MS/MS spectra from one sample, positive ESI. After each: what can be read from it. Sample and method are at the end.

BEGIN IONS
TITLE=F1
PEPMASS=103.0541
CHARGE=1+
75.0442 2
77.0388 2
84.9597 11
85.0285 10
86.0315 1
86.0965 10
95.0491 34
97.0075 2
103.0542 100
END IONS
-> Fragments with one fitting formula: 77.0388 C6H5+. RT = 219 s

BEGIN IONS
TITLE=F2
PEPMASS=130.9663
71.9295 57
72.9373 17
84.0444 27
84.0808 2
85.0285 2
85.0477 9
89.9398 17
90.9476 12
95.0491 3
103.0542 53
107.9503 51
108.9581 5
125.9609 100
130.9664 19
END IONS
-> Likely inorganic or metal-containing ion. Estimated probability 0.80. RT = 223 s

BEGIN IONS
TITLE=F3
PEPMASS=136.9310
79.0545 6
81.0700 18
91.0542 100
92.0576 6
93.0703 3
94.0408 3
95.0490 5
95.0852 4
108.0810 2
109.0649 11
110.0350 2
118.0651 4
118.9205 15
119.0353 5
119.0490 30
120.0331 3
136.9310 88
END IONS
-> Losses from the precursor: H2O to 118.9205. RT = 231 s

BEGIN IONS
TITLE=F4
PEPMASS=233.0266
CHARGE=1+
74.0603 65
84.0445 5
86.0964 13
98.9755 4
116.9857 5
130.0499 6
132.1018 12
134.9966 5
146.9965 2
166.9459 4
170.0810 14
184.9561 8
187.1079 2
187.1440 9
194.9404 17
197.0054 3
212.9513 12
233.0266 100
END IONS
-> No confident match or formula. RT = 216 s

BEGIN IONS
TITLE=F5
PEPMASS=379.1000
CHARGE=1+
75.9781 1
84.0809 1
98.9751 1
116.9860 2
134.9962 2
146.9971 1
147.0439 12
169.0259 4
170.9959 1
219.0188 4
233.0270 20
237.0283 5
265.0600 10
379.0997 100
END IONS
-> Ion formula C13H24KO10+; adduct and structure open. This ion alone may not settle the call. RT = 219 s

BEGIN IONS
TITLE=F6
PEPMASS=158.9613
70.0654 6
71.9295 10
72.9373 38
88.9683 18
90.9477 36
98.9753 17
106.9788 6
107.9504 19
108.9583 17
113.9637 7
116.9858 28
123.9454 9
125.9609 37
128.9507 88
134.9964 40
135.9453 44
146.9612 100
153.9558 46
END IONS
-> Likely inorganic or metal-containing ion. Estimated probability 0.80. RT = 211 s

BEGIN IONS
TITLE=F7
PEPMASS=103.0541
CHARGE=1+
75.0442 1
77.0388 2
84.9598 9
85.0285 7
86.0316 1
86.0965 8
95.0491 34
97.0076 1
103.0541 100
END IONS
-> Fragments with one fitting formula: 77.0388 C6H5+. RT = 228 s

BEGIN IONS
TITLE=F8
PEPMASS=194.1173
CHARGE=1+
98.0601 2
107.0491 11 C7H7O+
135.0440 98 C8H7O2+
148.0757 2
194.1176 100 precursor
END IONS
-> Tentatively (4-carboxyphenyl)methyl-trimethylazanium, C[N+](C)(C)Cc1ccc(C(=O)O)cc1 or a related isomer (C11H16NO2, [M]+). Estimated probability 0.52. RT = 215 s.
Ranked candidates for C11H16NO2 [M]+: (4-carboxyphenyl)methyl-trimethylazanium, C[N+](C)(C)Cc1ccc(C(=O)O)cc1, p=34% | (3-carboxyphenyl)methyl-trimethylazanium, C[N+](C)(C)Cc1cccc(C(=O)O)c1, p=6% | other, p=60%

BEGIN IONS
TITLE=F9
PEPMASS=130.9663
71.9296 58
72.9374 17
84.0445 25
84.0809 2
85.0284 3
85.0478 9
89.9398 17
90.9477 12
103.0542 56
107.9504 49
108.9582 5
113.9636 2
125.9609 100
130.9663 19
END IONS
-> Likely inorganic or metal-containing ion. Estimated probability 0.80. RT = 213 s

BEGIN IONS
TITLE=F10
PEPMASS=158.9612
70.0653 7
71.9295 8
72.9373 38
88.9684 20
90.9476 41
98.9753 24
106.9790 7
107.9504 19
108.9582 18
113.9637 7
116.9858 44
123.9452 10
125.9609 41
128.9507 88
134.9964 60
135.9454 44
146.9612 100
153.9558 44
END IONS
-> Likely inorganic or metal-containing ion. Estimated probability 0.80. RT = 220 s

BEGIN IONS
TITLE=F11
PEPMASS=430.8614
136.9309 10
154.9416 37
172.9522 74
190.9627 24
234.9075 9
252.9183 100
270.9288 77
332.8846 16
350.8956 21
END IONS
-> Likely inorganic or metal-containing ion. Estimated probability 0.80. RT = 233 s

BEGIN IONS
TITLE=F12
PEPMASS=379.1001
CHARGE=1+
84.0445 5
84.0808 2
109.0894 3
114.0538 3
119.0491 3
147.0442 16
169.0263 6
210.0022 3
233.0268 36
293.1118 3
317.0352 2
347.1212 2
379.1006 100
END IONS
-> Ion formula probably C13H24KO10+. This ion alone may not settle the call. RT = 228 s

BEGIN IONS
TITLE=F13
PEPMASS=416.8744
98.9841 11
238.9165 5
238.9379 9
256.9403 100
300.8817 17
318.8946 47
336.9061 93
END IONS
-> Likely inorganic or metal-containing ion. Estimated probability 0.80. RT = 236 s

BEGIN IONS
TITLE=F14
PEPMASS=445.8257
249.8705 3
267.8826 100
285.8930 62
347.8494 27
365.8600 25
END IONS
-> Likely inorganic or metal-containing ion. Estimated probability 0.80. RT = 233 s

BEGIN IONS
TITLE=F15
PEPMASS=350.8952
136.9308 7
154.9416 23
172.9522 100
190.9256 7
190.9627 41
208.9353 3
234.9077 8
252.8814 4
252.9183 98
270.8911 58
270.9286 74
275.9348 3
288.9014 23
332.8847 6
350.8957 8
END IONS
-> Likely inorganic or metal-containing ion. Estimated probability 0.80. RT = 234 s

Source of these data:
Sample origin: Solanum lycopersicum
Instrument: Q Exactive
Study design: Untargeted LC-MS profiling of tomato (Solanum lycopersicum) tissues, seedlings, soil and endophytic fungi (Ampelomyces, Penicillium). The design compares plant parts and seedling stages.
Run details: time: 48h; material: Seedling; extract: methanol-water (1:1); method: Scherzo column, positive ESI, Q Exactive
Study: Tomato Endophyte Positive Mode
Keywords: Tomato, Endophyte
